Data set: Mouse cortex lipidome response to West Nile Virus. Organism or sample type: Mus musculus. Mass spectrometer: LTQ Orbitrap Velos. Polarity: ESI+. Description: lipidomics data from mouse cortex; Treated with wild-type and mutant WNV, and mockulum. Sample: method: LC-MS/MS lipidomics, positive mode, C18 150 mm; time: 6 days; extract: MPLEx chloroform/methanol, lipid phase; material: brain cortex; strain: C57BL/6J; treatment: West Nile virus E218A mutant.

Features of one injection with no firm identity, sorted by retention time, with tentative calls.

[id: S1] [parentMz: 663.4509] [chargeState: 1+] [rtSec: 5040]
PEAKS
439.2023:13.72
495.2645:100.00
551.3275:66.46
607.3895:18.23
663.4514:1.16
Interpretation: [M+H]+ of C42H63O4P, probably Tris(2,4-di-tert-butylphenyl)phosphate, CC(C)(C)c1ccc(OP(=O)(Oc2ccc(C(C)(C)C)cc2C(C)(C)C)Oc2ccc(C(C)(C)C)cc2C(C)(C)C)c(C(C)(C)C)c1. Class: Organic phosphoric acids and derivatives. Estimated probability 0.80.
Peak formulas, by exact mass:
- 663.4514: C42H64O4P+ precursor
- 607.3895: C38H56O4P+
- 551.3275: C34H48O4P+
- 495.2645: C30H40O4P+
- 439.2023: C26H32O4P+
Candidates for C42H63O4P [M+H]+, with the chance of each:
- Tris(2,4-di-tert-butylphenyl)phosphate, CC(C)(C)c1ccc(OP(=O)(Oc2ccc(C(C)(C)C)cc2C(C)(C)C)Oc2ccc(C(C)(C)C)cc2C(C)(C)C)c(C(C)(C)C)c1, p=0.80
- tris(3,5-ditert-butylphenyl) phosphate, CC(C)(C)c1cc(OP(=O)(Oc2cc(C(C)(C)C)cc(C(C)(C)C)c2)Oc2cc(C(C)(C)C)cc(C(C)(C)C)c2)cc(C(C)(C)C)c1, p=0.04
- not listed, p=0.16

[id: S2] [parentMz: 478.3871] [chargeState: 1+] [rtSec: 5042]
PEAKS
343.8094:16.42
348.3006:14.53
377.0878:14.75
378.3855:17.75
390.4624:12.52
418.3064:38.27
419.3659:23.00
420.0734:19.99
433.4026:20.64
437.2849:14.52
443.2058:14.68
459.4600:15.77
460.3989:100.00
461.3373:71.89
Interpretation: Ion formula probably C29H52NO4+.

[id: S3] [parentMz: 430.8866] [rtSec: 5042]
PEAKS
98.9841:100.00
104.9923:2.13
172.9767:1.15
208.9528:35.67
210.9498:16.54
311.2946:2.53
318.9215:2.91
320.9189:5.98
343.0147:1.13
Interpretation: Reads as inorganic or metal-containing ion. Estimated probability 0.80.

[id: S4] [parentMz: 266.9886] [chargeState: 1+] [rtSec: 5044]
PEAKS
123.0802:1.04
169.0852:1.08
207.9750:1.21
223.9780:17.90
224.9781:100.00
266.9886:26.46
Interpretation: Reads as inorganic or metal-containing ion. Estimated probability 0.80.

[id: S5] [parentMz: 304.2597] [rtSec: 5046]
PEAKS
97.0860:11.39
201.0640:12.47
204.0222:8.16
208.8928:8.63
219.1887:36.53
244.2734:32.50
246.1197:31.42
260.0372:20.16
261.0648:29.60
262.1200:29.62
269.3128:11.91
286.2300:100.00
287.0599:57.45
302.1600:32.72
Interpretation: The ion is C18H35NNaO+. Another ion of the same compound would help confirm this. Some main peaks are unassigned, so the spectrum may be mixed.

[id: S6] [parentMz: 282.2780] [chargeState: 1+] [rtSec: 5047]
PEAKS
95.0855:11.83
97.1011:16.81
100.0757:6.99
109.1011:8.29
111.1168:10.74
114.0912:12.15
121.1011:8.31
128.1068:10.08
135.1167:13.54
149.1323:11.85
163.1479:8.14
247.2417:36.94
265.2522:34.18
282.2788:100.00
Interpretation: A weak lead: FA 18:1 amide, C18H35NO, [M+H]+. Estimated probability 0.50.
Peak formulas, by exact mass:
- 282.2788: C18H36NO+ precursor
- 265.2522: C18H33O+
- 247.2417: C18H31+
- 149.1323: C11H17+
- 135.1167: C10H15+
- 128.1068: C7H14NO+
- 121.1011: C9H13+
- 114.0912: C6H12NO+
- 111.1168: C8H15+
- 109.1011: C8H13+
- 100.0757: C5H10NO+
- 97.1011: C7H13+
- 95.0855: C7H11+

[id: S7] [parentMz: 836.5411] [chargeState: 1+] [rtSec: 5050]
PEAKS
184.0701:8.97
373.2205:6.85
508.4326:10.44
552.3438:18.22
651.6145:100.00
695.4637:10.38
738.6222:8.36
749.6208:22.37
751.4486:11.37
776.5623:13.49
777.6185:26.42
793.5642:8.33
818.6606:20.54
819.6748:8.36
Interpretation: Ion formula probably C46H79NO10P+. A better scan would help confirm this.

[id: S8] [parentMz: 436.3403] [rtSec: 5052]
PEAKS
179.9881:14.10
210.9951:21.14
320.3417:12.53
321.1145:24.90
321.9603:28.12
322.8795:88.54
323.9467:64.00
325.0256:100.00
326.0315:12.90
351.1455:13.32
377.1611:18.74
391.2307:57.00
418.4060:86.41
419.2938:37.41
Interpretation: Ion formula probably C26H46NO4+. Some main peaks are unassigned, so the spectrum may be mixed.

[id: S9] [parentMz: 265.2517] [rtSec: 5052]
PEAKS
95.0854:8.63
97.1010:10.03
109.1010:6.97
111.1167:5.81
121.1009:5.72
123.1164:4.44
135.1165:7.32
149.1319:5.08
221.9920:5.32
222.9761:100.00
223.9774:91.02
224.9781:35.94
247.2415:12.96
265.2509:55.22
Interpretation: The ion is C18H33O+. Some main peaks are unassigned, so the spectrum may be mixed.

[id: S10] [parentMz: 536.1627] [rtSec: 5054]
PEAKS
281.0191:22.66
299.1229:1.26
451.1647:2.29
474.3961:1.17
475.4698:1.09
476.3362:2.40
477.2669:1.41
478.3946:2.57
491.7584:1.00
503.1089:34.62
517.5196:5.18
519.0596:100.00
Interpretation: Reads as siloxane background ion. A better scan would help confirm this. Estimated probability 0.93.

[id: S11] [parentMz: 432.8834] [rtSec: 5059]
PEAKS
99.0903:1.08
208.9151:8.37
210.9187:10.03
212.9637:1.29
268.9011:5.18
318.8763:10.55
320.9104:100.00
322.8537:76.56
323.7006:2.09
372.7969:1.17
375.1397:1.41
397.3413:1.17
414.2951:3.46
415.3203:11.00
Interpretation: Reads as inorganic or metal-containing ion. A better scan would help confirm this. Estimated probability 0.78.

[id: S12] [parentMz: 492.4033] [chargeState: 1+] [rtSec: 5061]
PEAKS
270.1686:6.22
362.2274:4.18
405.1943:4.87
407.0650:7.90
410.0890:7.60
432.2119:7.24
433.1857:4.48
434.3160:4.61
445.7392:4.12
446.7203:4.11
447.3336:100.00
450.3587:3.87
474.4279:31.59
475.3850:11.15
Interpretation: Ion formula probably C30H54NO4+.

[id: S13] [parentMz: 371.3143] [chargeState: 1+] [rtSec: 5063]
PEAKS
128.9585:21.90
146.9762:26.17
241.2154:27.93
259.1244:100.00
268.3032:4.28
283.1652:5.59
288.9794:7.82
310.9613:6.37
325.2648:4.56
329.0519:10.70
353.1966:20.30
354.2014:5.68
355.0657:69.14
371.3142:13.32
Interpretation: The ion is C22H43O4+. A better scan would help confirm this. Some main peaks are unassigned, so the spectrum may be mixed.

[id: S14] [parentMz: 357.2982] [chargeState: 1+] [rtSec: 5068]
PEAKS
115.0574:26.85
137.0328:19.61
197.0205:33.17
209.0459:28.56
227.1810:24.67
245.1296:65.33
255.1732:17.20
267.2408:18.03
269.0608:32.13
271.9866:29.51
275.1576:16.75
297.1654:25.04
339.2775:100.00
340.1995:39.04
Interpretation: Ion formula probably C21H41O4+. Some main peaks are unassigned, so the spectrum may be mixed.

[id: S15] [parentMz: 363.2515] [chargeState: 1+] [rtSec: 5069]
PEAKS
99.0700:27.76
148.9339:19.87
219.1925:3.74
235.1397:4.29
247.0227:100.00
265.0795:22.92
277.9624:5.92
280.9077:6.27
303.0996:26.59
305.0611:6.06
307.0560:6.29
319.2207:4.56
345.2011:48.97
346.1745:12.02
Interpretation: Ion formula probably C22H35O4+. A better scan would help confirm this. Some main peaks are unassigned, so the spectrum may be mixed.

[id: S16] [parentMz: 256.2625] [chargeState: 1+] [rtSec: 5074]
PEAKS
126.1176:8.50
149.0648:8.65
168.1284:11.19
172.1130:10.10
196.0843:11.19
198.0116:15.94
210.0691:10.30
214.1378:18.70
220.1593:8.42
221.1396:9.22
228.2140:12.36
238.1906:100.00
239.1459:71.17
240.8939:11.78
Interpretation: Ion formula probably C16H34NO+. Some main peaks are unassigned, so the spectrum may be mixed.

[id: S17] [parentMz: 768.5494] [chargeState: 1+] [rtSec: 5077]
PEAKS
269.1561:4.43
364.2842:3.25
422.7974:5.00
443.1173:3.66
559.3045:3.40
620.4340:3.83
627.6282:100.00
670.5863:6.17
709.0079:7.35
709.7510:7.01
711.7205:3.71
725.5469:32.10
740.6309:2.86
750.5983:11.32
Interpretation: Ion formula probably C43H79NO8P+.

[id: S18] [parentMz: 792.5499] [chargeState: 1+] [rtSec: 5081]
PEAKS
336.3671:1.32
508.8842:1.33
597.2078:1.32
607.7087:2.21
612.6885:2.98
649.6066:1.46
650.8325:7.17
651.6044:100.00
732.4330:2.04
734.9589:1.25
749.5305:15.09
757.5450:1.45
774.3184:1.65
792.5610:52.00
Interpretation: The ion is C45H79NO8P+. A better scan would help confirm this. Some main peaks are unassigned, so the spectrum may be mixed.

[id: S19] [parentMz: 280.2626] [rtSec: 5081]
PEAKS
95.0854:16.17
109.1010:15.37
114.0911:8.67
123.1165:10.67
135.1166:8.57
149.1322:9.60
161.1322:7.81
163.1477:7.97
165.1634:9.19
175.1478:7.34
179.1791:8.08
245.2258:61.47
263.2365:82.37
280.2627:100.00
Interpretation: C18H34NO+; most likely C18H33NO as [M+H]+. No structure assigned. Estimated probability 0.88.
Peak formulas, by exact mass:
- 280.2627: C18H34NO+ precursor
- 263.2365: C18H31O+
- 245.2258: C18H29+
- 179.1791: C13H23+
- 165.1634: C12H21+
- 163.1477: C12H19+
- 149.1322: C11H17+
- 135.1166: C10H15+
- 123.1165: C9H15+
- 114.0911: C6H12NO+
- 109.1010: C8H13+
- 95.0854: C7H11+

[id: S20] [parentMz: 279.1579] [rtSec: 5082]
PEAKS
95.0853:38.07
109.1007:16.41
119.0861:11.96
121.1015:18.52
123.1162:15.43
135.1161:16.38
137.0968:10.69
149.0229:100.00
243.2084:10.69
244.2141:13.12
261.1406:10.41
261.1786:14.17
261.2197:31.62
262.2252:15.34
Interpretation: C16H23O4+; most likely C16H22O4 as [M+H]+. No structure assigned. Estimated probability 0.82.
Peak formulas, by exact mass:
- 149.0229: C8H5O3+
- 137.0968: C9H13O+
- 135.1161: C10H15+
- 123.1162: C9H15+
- 121.1015: C9H13+
- 119.0861: C9H11+
- 109.1007: C8H13+
- 95.0853: C7H11+
Candidates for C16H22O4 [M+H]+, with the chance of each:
- Dibutyl phthalate, CCCCOC(=O)c1ccccc1C(=O)OCCCC, p=0.10
- Diisobutyl phthalate, CC(C)COC(=O)c1ccccc1C(=O)OCC(C)C, p=0.03
- not listed, p=0.87

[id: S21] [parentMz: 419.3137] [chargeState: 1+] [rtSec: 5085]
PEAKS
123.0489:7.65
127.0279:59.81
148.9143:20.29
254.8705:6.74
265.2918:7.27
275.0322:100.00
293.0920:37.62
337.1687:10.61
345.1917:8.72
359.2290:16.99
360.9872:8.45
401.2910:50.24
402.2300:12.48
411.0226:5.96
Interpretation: Ion formula probably C26H43O4+. A better scan would help confirm this. Some main peaks are unassigned, so the spectrum may be mixed.

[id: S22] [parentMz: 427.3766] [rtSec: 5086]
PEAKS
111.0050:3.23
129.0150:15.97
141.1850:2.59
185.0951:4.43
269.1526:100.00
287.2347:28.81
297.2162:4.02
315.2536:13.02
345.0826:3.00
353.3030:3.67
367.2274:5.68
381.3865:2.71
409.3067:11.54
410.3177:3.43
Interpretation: The ion is C26H51O4+. A better scan would help confirm this. Some main peaks are unassigned, so the spectrum may be mixed.

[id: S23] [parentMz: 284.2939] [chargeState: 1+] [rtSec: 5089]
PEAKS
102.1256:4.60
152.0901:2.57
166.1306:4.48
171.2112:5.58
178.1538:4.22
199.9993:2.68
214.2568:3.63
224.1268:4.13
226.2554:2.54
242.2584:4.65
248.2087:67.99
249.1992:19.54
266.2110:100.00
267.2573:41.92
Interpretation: Ion formula probably C18H38NO+.

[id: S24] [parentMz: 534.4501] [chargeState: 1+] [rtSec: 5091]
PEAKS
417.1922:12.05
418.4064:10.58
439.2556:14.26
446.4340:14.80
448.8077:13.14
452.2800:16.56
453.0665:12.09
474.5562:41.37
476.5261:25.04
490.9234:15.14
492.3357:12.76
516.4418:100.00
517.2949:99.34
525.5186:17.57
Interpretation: Ion formula probably C33H60NO4+.

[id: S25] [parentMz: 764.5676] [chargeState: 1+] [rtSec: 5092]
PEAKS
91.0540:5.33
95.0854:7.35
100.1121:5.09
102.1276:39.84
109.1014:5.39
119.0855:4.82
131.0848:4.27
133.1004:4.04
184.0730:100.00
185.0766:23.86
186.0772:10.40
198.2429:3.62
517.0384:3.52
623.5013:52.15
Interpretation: Small ions: 109.1014 C8H13+, 102.1276 C6H16N+, 100.1121 C6H14N+, 95.0854 C7H11+, 91.0540 C7H7+.

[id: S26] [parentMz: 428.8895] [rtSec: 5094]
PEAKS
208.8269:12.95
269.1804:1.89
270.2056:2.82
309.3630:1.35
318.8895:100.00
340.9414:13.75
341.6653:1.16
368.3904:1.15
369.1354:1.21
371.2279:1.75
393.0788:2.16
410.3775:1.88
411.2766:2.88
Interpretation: Ion formula probably C9H16Cl6O4P+. A better scan would help confirm this.

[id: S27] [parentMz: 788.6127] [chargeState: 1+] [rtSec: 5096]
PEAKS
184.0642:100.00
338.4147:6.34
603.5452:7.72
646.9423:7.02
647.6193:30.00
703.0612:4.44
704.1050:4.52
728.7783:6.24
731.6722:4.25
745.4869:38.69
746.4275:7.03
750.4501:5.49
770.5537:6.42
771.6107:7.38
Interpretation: Probably PC 36:1, C44H86NO8P, as [M+H]+. Estimated probability 0.73.
Peak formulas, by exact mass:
- 603.5452: C36H76O4P+

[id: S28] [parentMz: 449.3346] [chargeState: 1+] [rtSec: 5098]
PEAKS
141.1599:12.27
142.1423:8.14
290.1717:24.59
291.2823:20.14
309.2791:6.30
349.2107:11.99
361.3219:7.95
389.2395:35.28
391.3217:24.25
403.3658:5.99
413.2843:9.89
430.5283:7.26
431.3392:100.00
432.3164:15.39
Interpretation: Ion formula probably C26H45N2O4+. A better scan would help confirm this.

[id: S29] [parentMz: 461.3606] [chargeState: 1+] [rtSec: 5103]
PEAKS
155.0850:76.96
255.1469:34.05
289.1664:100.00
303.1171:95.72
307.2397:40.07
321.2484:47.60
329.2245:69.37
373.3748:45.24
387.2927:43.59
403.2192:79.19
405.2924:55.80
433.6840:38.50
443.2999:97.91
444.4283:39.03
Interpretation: Ion formula probably C29H49O4+. A better scan would help confirm this. Some main peaks are unassigned, so the spectrum may be mixed.
